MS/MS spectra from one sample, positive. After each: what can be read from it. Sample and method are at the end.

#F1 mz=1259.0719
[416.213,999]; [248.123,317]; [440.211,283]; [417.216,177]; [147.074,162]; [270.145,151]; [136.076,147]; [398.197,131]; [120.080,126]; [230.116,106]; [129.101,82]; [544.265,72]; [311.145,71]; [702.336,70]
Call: Fragments with one fitting formula: 120.080 C8H10N+. RT = 344 s

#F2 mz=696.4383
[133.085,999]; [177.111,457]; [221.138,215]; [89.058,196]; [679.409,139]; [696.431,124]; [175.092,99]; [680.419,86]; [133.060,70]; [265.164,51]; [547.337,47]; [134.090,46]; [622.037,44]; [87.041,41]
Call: Tentatively HO-PEG15-OH, OCCOCCOCCOCCOCCOCCOCCOCCOCCOCCOCCOCCOCCOCCOCCO (C30H62O16, [M+NH4]+). Class: Organooxygen compounds. RT = 212 s.
Candidates for C30H62O16 [M+NH4]+, with the chance of each: HO-PEG15-OH, OCCOCCOCCOCCOCCOCCOCCOCCOCCOCCOCCOCCOCCOCCOCCO, p=0.70; none of these, p=0.30
Peak assignments: 696.431 precursor; 679.409 C30H63O16+ loss of NH3; 265.164 C12H25O6+; 221.138 C10H21O5+; 177.111 C8H17O4+; 133.085 C6H13O3+; 89.058 C4H9O2+

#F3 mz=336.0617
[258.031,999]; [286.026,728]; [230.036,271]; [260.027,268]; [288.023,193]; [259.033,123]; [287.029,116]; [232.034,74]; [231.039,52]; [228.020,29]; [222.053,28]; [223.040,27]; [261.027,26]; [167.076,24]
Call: Tentatively COC(=O)c1c(C)nc(CO)c(C(=O)O)c1-c1ccccc1Cl (C16H14ClNO5, [M+H]+). Class: Benzene and substituted derivatives. RT = 214 s.
Candidates for C16H14ClNO5 [M+H]+, with the chance of each: COC(=O)c1c(C)nc(CO)c(C(=O)O)c1-c1ccccc1Cl, p=0.52; COC(=O)c1c(CO)nc(C)c(C(=O)O)c1-c1ccccc1Cl (in silico), p=0.06; none of these, p=0.42
Peak assignments: 286.026 C15H9ClNO3+ loss of CH6O2; 258.031 C14H9ClNO2+ loss of C2H6O3; 230.036 C13H9ClNO+

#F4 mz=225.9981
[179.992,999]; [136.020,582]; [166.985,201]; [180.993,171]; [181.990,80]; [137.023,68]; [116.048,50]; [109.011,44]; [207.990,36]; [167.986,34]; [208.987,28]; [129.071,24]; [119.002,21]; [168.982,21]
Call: Ion formula probably C9H8NO2S2+. The call may need more than this one scan. RT = 251 s.
Candidates for C9H7NO2S2 [M+H]+, with the chance of each: 2-(1,3-benzothiazol-2-ylsulfanyl)acetic acid, O=C(O)CSc1nc2ccccc2s1, p=0.39; none of these, p=0.61
Peak assignments: 179.992 C8H6NS2+ loss of CH2O2; 166.985 C7H5NS2+•; 136.020 C7H6NS+ loss of C2H2O2S; 109.011 C6H5S+

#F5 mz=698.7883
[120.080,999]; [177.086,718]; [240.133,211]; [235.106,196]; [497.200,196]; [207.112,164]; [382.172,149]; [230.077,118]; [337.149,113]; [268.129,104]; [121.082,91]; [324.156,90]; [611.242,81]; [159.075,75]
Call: Fragments with one fitting formula: 159.075 C6H11N2O3+, 120.080 C8H10N+. Possible markers: 120.080 (phenylalanine immonium). RT = 220 s

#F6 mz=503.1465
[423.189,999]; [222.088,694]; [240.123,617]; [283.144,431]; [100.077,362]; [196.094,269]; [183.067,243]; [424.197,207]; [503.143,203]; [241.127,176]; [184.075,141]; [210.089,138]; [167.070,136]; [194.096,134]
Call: Tentatively COc1cc(OS(=O)(=O)O)ccc1OCCNCC(O)COc1cccc2[nH]c3ccccc3c12 or a related isomer (C24H26N2O8S, [M+H]+). RT = 231 s.
Candidates for C24H26N2O8S [M+H]+, with the chance of each: COc1cc(OS(=O)(=O)O)ccc1OCCNCC(O)COc1cccc2[nH]c3ccccc3c12, p=0.31; COc1ccc(OS(=O)(=O)O)cc1OCCNCC(O)COc1cccc2[nH]c3ccccc3c12, p=0.19; none of these, p=0.50
Peak assignments: 503.143 precursor; 423.189 C24H27N2O5+ loss of SO3; 283.144 C17H19N2O2+; 240.123 C12H18NO4+; 222.088 C12H14O4+•; 210.089 C14H12NO+; 194.096 C14H12N+; 184.075 C12H10NO+; 183.067 C6H15O4S+

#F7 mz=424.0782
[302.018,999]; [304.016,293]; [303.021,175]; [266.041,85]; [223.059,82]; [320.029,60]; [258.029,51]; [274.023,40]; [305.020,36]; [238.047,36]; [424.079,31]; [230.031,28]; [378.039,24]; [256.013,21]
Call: Tentatively CCOC(=O)c1c(COCC(=O)O)nc(CO)c(C(=O)O)c1-c1ccccc1Cl or a related isomer (C19H18ClNO8, [M+H]+). RT = 217 s.
Candidates for C19H18ClNO8 [M+H]+, with the chance of each: CCOC(=O)c1c(COCC(=O)O)nc(CO)c(C(=O)O)c1-c1ccccc1Cl, p=0.27; CCOC(=O)c1c(COCC(=O)O)nc(C)c(C(=O)O)c1-c1c(O)cccc1Cl (in silico), p=0.04; none of these, p=0.69
Peak assignments: 424.079 precursor; 320.029 C15H11ClNO5+; 302.018 C15H9ClNO4+; 266.041 C9H13ClNO6+; 258.029 C14H9ClNO2+; 223.059 C11H11O5+

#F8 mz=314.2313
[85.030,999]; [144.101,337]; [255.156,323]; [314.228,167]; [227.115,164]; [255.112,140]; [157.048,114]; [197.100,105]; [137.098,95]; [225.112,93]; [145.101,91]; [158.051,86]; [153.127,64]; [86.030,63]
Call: Ion formula C17H32NO4+; adduct and structure open. Much of the strong signal is not assigned to this ion. RT = 272 s

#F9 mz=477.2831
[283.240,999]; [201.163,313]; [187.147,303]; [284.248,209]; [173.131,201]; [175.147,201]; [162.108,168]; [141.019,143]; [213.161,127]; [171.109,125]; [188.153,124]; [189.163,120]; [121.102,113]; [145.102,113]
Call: Ion formula probably C27H41O7+. RT = 254 s.
Peak assignments: 284.248 C21H32+•; 283.240 C21H31+; 213.161 C16H21+; 201.163 C15H21+; 189.163 C14H21+; 187.147 C14H19+; 175.147 C13H19+; 173.131 C13H17+

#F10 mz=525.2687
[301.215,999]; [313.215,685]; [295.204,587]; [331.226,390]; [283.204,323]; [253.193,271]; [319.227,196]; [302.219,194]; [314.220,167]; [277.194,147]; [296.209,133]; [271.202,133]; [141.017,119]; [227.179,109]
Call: Likely formula C27H40O10 ([M+H]+, ion C27H41O10+). Class: Steroids and steroid derivatives. RT = 243 s.
Candidates for C27H40O10 [M+H]+, with the chance of each: CC12CC(=O)C3C(CCC4CC(O)CCC43C)C1CCC2C(=O)COC1OC(C(=O)O)C(O)C(O)C1O, p=0.08; CC12CC(=O)C3C(CCC4CC(OC5OC(C(=O)O)C(O)C(O)C5O)CCC43C)C1CCC2C(=O)CO, p=0.07; CC12CCC(=O)CC1CCC1C2CCC2(C)C1CCC2(O)C(=O)COC1OC(C(=O)O)C(O)C(O)C1O (in silico), p=0.03; none of these, p=0.82
Peak assignments: 331.226 C21H31O3+; 313.215 C21H29O2+; 301.215 C20H29O2+; 295.204 C21H27O+; 283.204 C20H27O+; 277.194 C21H25+; 271.202 C19H27O+; 253.193 C19H25+; 227.179 C17H23+; 141.017 C6H5O4+

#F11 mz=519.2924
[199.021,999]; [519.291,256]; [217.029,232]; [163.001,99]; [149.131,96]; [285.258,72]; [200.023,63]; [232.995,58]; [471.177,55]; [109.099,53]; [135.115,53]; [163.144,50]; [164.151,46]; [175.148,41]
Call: [M+Na]+ of C27H44O8; probably Pregnanediol glucuronide, CC(O)C1CCC2C3CCC4CC(OC5OC(C(=O)O)C(O)C(O)C5O)CCC4(C)C3CCC12C or a near isomer. Class: Steroids and steroid derivatives. RT = 307 s.
Candidates for C27H44O8 [M+Na]+, with the chance of each: Pregnanediol glucuronide, CC(O)C1CCC2C3CCC4CC(OC5OC(C(=O)O)C(O)C(O)C5O)CCC4(C)C3CCC12C, p=0.70; none of these, p=0.30
Peak assignments: 519.291 precursor; 199.021 C8H7O6+; 175.148 C13H19+; 149.131 C11H17+

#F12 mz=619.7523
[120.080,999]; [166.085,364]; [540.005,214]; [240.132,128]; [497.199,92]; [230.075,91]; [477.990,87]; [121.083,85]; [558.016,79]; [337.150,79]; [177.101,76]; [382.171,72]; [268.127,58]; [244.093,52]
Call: Reads as inorganic or metal-containing ion. A better scan would help confirm this. RT = 225 s

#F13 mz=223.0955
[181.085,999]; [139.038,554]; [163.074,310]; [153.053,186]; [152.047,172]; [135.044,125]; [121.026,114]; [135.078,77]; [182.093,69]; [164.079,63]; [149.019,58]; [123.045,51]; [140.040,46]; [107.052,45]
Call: Ion formula C12H15O4+; adduct and structure open. RT = 277 s.
Candidates for C12H16O5 [M+H-H2O]+, with the chance of each: CMPF, CCCc1oc(CCC(=O)O)c(C(=O)O)c1C, p=0.30; none of these, p=0.70
Peak assignments: 181.085 C10H13O3+ loss of C2H2O; 163.074 C10H11O2+ loss of C2H4O2; 153.053 C8H9O3+ loss of C4H6O; 152.047 C8H8O3+•; 139.038 C7H7O3+ loss of C5H8O

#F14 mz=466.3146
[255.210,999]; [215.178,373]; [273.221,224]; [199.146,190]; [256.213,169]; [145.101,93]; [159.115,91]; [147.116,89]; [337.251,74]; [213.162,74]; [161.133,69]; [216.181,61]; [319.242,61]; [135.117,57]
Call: Ion formula C26H44NO6+; adduct and structure open. Class: Steroids and steroid derivatives. A better scan would help confirm this. RT = 287 s.
Peak assignments: 337.251 C24H33O+; 319.242 C24H31+; 273.221 C19H29O+; 255.210 C19H27+; 215.178 C16H23+; 213.162 C16H21+; 199.146 C15H19+; 159.115 C12H15+; 147.116 C11H15+; 145.101 C11H13+

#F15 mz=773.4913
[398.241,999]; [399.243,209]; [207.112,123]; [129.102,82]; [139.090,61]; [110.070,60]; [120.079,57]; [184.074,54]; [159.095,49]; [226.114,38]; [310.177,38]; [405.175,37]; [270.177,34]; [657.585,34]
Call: Tentatively CC(C)(C)C(=O)Nc1cc(NC(=O)C(C)(C)C)cc(NC(=O)C(C)(C)C)c1 (C21H33N3O3, [2M+Na]+). Another ion of the same compound would help confirm this. RT = 330 s.
Peak assignments: 184.074 C12H10NO+; 129.102 C6H13N2O+; 110.070 C5H8N3+

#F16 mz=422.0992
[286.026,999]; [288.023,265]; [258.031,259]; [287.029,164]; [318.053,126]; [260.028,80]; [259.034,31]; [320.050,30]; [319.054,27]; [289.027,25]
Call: Likely O-Des[2-aminoethyl]-O-carboxymethyl dehydroamlodipine, CCOC(=O)c1c(COCC(=O)O)nc(C)c(C(=O)OC)c1-c1ccccc1Cl (C20H20ClNO7, [M+H]+). Class: Benzene and substituted derivatives. RT = 301 s.
Candidates for C20H20ClNO7 [M+H]+, with the chance of each: O-Des[2-aminoethyl]-O-carboxymethyl dehydroamlodipine, CCOC(=O)c1c(COCC(=O)O)nc(C)c(C(=O)OC)c1-c1ccccc1Cl, p=0.88; none of these, p=0.12
Peak assignments: 318.053 C16H13ClNO4+; 288.023 C11H11ClNO6+; 286.026 C15H9ClNO3+; 258.031 C14H9ClNO2+

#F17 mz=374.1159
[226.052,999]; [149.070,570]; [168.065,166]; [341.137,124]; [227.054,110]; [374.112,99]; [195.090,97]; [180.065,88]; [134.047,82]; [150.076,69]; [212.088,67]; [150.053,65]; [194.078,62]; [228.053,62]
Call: Likely COC(=O)c1cnc(CSc2nc3ccc(OC)cc3[nH]2)c(C)c1OC (C18H19N3O4S, [M+H]+). RT = 246 s.
Candidates for C18H19N3O4S [M+H]+, with the chance of each: COC(=O)c1cnc(CSc2nc3ccc(OC)cc3[nH]2)c(C)c1OC, p=0.74; none of these, p=0.26
Peak assignments: 374.112 precursor; 226.052 C10H12NO3S+ from *SCc1ncc(C(=O)OC)c(OC)c1C; 195.090 C13H11N2+; 180.065 C9H10NO3+ from *c1ncc(C(=O)OC)c(OC)c1C; 168.065 C8H10NO3+; 150.053 C8H8NO2+; 149.070 C8H9N2O+ from *c1nc2ccc(OC)cc2[nH]1

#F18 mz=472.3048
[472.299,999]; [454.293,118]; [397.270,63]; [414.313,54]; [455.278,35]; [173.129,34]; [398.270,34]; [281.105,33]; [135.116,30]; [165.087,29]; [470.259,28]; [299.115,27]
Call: Ion formula probably C26H43NNaO5+. A better scan would help confirm this. RT = 323 s

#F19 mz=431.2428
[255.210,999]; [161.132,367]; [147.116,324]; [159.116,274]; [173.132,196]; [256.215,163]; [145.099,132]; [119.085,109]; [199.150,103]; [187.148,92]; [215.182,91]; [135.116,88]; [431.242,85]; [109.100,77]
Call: [M+H-2H2O]+ of C25H38O8; probably Androsterone glucuronide, CC12CCC3C(CCC4CC(OC5OC(C(=O)O)C(O)C(O)C5O)CCC43C)C1CCC2=O or a near isomer. Class: Steroids and steroid derivatives. RT = 288 s.
Candidates for C25H38O8 [M+H-2H2O]+, with the chance of each: Androsterone glucuronide, CC12CCC3C(CCC4CC(OC5OC(C(=O)O)C(O)C(O)C5O)CCC43C)C1CCC2=O, p=0.80; 5alpha-dihydrotestosterone 17-O-(beta-glucuronate), CC12CCC(=O)CC1CCC1C2CCC2(C)C(OC3OC(C(=O)O)C(O)C(O)C3O)CCC12, p=0.06; none of these, p=0.14
Peak assignments: 431.242 precursor; 255.210 C19H27+; 173.132 C13H17+; 161.132 C12H17+; 159.116 C12H15+; 147.116 C11H15+; 135.116 C10H15+; 119.085 C9H11+; 109.100 C8H13+

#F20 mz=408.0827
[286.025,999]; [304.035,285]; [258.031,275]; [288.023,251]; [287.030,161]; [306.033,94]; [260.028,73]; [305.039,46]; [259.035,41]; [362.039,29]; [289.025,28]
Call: Tentatively CCOC(=O)c1c(COCC(=O)O)nc(C)c(C(=O)O)c1-c1ccccc1Cl (C19H18ClNO7, [M+H]+). Class: Benzene and substituted derivatives. RT = 227 s.
Candidates for C19H18ClNO7 [M+H]+, with the chance of each: CCOC(=O)c1c(COCC(=O)O)nc(C)c(C(=O)O)c1-c1ccccc1Cl, p=0.50; none of these, p=0.50
Peak assignments: 304.035 C15H11ClNO4+; 288.023 C14H8O7+•; 286.025 C15H9ClNO3+; 258.031 C14H9ClNO2+

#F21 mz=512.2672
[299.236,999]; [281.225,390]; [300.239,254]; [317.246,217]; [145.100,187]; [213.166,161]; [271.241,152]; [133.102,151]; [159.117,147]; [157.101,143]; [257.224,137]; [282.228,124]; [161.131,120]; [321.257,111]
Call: Fragments with one fitting formula: 161.131 C12H17+, 159.117 C12H15+, 157.101 C12H13+, 145.100 C11H13+. RT = 297 s

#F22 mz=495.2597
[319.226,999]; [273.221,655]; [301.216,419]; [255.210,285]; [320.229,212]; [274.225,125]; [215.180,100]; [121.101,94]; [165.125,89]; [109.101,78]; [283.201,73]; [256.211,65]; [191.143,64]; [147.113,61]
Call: Ion formula probably C26H39O9+. RT = 302 s.
Candidates for C26H38O9 [M+H]+, with the chance of each: CC12CCC3C(CCC4C(C)(C(=O)OC5OC(C(=O)O)C(O)C(O)C5O)CCCC34C)(CC1=O)C2 (in silico), p=0.11; none of these, p=0.89
Peak assignments: 319.226 C20H31O3+; 273.221 C19H29O+; 255.210 C19H27+; 191.143 C13H19O+; 121.101 C9H13+; 109.101 C8H13+

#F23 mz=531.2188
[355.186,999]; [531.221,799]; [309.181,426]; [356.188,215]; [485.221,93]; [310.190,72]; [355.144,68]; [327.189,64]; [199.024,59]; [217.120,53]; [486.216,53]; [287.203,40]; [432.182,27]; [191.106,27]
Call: Losses from the precursor: C6H8O6 to 355.186. Candidate ion formulas, none certain: C23H35N2O12+, score 0.08. RT = 326 s

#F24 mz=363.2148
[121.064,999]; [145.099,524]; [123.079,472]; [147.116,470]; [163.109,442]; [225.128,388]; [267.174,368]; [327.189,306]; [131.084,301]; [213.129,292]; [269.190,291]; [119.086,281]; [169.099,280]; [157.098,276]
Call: Likely Hydrocortisone, CC12CCC(=O)C=C1CCC1C2C(O)CC2(C)C1CCC2(O)C(=O)CO (C21H30O5, [M+H]+). RT = 248 s.
Candidates for C21H30O5 [M+H]+, with the chance of each: Hydrocortisone, CC12CCC(=O)C=C1CCC1C2C(O)CC2(C)C1CCC2(O)C(=O)CO, p=0.72; CC12CCC(=O)C=C1CCC1(O)C2CCC2(C)C1CCC2(O)C(=O)CO, p=0.04; none of these, p=0.24
Peak assignments: 269.190 C19H25O+ loss of C2H6O4; 267.174 C19H23O+ loss of C2H8O4; 147.116 C11H15+; 131.084 C10H11+; 123.079 C8H11O+; 121.064 C8H9O+

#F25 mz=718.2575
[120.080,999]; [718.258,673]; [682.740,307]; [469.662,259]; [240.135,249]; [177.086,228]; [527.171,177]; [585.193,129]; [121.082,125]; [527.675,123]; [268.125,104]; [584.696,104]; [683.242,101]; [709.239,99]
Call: Fragments with one fitting formula: 120.080 C8H10N+. Possible markers: 120.080 (phenylalanine immonium). RT = 222 s

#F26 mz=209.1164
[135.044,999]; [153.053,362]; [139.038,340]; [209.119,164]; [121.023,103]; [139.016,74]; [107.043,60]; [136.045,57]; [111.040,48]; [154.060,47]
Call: Likely formula C12H16O3 ([M+H]+, ion C12H17O3+). RT = 324 s.
Peak assignments: 153.053 C8H9O3+ loss of C4H8; 139.038 C7H7O3+ loss of C5H10; 135.044 C8H7O2+ loss of C4H10O

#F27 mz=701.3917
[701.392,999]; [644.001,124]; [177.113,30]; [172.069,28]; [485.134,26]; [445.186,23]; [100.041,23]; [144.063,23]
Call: Ion formula C30H62NaO16+; adduct and structure open. Another ion of the same compound would help confirm this. RT = 214 s

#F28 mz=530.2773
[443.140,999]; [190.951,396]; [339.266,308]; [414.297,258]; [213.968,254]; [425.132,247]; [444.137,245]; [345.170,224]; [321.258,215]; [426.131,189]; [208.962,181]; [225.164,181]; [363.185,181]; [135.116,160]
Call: Ion formula probably C26H44NO8S+. Class: Steroids and steroid derivatives. RT = 274 s.
Candidates for C26H43NO8S [M+H]+, with the chance of each: CC(CCC(=O)NCC(=O)O)C1CCC2C3C(O)CC4CC(OS(=O)(=O)O)CCC4(C)C3CCC12C, p=0.16; glycochenodeoxycholic acid 7-sulfate, CC(CCC(=O)NCC(=O)O)C1CCC2C3C(OS(=O)(=O)O)CC4CC(O)CCC4(C)C3CCC12C, p=0.16; glycodeoxycholic acid 3-sulfate, CC(CCC(=O)NCC(=O)O)C1CCC2C3CCC4CC(OS(=O)(=O)O)CCC4(C)C3CC(O)C12C, p=0.08; none of these, p=0.60
Peak assignments: 345.170 C17H29O5S+; 339.266 C24H35O+; 321.258 C21H37S+; 225.164 C14H25S+; 208.962 C4H3NO7S+•; 190.951 C4HNO6S+•; 135.116 C10H15+

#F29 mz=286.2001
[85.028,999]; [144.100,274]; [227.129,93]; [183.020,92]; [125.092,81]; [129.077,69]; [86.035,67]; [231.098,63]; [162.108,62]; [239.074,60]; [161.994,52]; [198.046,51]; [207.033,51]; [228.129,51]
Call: Ion formula C15H28NO4+; adduct and structure open. A better scan would help confirm this. RT = 219 s.
Peak assignments: 85.028 C4H5O2+

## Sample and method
Sample origin: Homo sapiens
Mass spectrometer: maXis
Material: plasma
Data set: S aureus infection biomarkers
